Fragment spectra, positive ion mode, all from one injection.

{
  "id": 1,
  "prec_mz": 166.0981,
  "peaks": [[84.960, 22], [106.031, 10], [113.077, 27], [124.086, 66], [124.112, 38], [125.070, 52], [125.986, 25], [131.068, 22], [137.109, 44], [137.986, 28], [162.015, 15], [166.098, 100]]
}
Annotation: Tentative composition C8H12N3O+. This scan alone may not settle the call. It comes off at 362 s.

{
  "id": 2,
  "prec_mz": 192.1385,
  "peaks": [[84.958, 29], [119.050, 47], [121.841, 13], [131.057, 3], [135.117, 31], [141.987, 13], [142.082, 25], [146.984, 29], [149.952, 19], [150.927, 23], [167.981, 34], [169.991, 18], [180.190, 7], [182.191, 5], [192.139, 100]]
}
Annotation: Tentative composition C12H18NO+. It comes off at 363 s.

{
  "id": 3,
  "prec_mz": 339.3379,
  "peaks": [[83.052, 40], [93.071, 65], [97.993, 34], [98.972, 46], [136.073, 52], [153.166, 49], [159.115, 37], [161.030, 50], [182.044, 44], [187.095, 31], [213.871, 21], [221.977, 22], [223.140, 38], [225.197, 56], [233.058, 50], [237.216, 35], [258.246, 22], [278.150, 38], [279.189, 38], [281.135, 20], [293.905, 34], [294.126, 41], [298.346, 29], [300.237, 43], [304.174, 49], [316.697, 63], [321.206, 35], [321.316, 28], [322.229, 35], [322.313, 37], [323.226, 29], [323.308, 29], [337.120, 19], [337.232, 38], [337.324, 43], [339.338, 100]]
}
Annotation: Tentative composition C21H43N2O+. Some main peaks are unassigned, so the spectrum may be mixed. It comes off at 365 s.

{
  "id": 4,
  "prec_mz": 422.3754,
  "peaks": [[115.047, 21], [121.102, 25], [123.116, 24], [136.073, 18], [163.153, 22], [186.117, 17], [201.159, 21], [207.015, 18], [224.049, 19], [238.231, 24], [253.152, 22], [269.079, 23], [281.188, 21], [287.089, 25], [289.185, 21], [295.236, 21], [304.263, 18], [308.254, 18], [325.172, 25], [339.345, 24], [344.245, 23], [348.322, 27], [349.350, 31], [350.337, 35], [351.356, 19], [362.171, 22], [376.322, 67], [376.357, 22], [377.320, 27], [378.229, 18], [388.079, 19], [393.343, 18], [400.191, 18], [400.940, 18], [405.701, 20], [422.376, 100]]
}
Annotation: Mass differences fit C2H7N to 377.320. By mass alone: 121.102 C9H13+. It comes off at 368 s.

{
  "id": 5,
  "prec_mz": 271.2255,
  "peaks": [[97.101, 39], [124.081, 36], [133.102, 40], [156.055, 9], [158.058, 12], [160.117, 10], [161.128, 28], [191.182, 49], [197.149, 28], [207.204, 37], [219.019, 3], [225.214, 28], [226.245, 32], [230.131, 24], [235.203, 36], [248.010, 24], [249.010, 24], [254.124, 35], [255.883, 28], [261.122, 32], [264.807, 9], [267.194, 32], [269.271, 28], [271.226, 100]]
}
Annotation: Tentative composition C16H31O3+. This scan alone may not settle the call. Some main peaks are unassigned, so the spectrum may be mixed. It comes off at 369 s.

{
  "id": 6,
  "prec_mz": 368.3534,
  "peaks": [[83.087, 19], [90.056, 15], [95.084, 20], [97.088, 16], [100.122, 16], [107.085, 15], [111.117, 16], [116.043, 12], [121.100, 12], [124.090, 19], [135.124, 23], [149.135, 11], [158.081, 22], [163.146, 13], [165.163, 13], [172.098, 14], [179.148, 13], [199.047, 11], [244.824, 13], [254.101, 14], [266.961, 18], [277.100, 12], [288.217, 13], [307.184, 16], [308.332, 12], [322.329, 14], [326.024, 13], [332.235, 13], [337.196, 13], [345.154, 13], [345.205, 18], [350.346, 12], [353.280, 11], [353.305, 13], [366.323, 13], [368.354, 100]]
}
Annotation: Tentative composition C23H46NO2+. Some main peaks are unassigned, so the spectrum may be mixed. It comes off at 370 s.

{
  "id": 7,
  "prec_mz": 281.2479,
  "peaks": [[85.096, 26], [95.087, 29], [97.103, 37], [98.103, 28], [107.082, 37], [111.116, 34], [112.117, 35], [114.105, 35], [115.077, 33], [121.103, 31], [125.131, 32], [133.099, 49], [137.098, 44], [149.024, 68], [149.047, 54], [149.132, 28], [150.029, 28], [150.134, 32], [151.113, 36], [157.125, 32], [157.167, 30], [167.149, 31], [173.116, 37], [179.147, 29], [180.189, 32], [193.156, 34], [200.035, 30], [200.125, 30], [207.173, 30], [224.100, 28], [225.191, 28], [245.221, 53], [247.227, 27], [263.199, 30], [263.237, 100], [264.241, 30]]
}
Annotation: Tentative composition C18H33O2+. Some main peaks are unassigned, so the spectrum may be mixed. It comes off at 385 s.

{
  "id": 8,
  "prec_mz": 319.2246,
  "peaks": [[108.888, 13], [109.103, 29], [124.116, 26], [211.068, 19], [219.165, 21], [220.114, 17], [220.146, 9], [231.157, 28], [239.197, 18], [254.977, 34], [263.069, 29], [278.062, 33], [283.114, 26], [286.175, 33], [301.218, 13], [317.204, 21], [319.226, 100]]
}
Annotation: The ion is C18H32NaO3+. This ion alone may not settle the call. Some main peaks are unassigned, so the spectrum may be mixed. It comes off at 393 s.

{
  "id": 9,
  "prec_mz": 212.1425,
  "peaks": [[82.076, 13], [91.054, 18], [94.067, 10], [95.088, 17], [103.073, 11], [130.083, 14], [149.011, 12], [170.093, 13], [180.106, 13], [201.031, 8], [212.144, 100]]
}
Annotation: Tentative composition C15H18N+. This scan alone may not settle the call. It comes off at 403 s.

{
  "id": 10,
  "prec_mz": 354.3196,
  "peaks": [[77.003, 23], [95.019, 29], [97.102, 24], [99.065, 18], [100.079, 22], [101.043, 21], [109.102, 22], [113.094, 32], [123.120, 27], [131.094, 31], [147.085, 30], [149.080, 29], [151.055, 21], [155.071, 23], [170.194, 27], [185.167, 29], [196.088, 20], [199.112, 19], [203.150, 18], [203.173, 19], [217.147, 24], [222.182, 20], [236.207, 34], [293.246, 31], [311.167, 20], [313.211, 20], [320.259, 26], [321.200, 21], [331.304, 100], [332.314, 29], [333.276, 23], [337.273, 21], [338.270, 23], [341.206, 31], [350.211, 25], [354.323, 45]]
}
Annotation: By mass alone: 109.102 C8H13+, 97.102 C7H13+. It comes off at 425 s.

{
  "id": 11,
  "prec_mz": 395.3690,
  "peaks": [[81.071, 7, "C6H9+"], [89.062, 4], [95.086, 11, "C7H11+"], [105.071, 4, "C8H9+"], [111.117, 6, "C8H15+"], [119.086, 7, "C9H11+"], [123.115, 5], [125.133, 4, "C9H17+"], [133.102, 17, "C10H13+"], [135.115, 6], [145.104, 12], [147.117, 8, "C11H15+"], [149.132, 6], [157.102, 6, "C12H13+"], [159.117, 14, "C12H15+"], [161.133, 4, "C12H17+"], [163.151, 7], [173.132, 4, "C13H17+"], [185.136, 4], [187.152, 7], [195.121, 5], [199.150, 5, "C15H19+"], [213.166, 8, "C16H21+"], [241.201, 4], [247.239, 4], [255.212, 7, "C19H27+"], [275.280, 9], [283.243, 8, "C21H31+"], [289.288, 6, "C21H37+"], [301.292, 5, "C22H37+ (C7H10 lost)"], [315.292, 4], [339.302, 7], [377.331, 17], [378.332, 5], [393.350, 5], [395.369, 100, "precursor"]]
}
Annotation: Tentative composition C29H47+. This scan alone may not settle the call. Confidence 0.69. It comes off at 431 s.

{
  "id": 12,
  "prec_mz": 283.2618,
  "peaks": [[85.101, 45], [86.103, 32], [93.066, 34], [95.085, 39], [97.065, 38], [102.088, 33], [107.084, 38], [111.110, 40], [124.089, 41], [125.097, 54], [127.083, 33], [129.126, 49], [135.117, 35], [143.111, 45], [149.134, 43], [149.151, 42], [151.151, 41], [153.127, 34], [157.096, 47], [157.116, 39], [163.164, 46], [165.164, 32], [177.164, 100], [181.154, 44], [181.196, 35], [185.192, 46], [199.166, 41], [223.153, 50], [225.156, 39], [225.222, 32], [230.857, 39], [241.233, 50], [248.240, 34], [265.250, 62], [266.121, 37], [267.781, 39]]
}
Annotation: The ion is C18H35O2+. This scan alone may not settle the call. It comes off at 478 s.

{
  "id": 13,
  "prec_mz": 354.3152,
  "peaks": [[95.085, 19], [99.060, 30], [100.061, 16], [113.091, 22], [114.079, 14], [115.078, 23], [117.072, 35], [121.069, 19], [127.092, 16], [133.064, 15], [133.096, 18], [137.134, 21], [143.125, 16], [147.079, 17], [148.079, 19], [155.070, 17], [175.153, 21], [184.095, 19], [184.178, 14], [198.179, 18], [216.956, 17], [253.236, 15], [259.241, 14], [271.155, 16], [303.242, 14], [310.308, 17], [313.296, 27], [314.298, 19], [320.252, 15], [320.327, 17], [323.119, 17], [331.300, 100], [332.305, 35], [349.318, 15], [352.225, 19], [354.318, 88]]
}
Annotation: Mass differences fit H2S to 320.327. By mass alone: 137.134 C10H17+, 133.096 C5H13N2O2+. It comes off at 496 s.

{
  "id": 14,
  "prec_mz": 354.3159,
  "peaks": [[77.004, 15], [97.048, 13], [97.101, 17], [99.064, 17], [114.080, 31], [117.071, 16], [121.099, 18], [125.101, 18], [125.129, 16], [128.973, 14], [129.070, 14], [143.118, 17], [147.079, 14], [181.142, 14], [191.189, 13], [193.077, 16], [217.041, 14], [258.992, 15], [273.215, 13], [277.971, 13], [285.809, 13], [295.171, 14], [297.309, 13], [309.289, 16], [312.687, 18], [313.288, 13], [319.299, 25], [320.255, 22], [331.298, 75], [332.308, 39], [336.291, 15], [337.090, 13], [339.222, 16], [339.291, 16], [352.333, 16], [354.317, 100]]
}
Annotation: By mass alone: 117.071 C9H9+, 97.101 C7H13+. It comes off at 497 s.

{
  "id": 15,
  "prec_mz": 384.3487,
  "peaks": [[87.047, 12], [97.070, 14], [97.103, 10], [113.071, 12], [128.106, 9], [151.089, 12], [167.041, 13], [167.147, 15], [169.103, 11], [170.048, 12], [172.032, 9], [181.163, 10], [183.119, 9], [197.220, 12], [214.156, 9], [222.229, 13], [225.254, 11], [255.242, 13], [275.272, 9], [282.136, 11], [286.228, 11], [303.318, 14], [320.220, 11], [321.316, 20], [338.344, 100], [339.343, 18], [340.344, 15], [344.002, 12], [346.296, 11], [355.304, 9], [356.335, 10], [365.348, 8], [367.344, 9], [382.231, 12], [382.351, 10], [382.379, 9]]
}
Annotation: The ion is C23H46NO3+. Some main peaks are unassigned, so the spectrum may be mixed. It comes off at 516 s.

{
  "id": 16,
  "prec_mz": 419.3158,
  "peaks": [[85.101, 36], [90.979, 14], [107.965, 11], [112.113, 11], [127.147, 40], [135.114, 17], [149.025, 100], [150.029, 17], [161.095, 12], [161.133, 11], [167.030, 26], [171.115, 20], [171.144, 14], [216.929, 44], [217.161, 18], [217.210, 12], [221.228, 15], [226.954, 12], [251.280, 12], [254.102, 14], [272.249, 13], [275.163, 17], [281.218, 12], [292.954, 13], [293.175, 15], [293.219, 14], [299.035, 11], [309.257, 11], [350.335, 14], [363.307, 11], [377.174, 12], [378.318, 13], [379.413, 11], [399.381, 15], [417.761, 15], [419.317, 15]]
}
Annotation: Ion C26H43O4+, likely [M+H]+ of C26H42O4; structure open. Some main peaks are unassigned, so the spectrum may be mixed. It comes off at 538 s.

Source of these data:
Species: Homo sapiens
Acquired on: maXis
Preparation in this study: Skin swabs extracted; C18 reversed-phase LC-MS/MS, positive mode, maXis qTOF.
This injection: material: skin swab; method: C18 reversed-phase, positive mode, maXis
Title: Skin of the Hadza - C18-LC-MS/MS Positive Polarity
Tags: food, honey, plants, environment
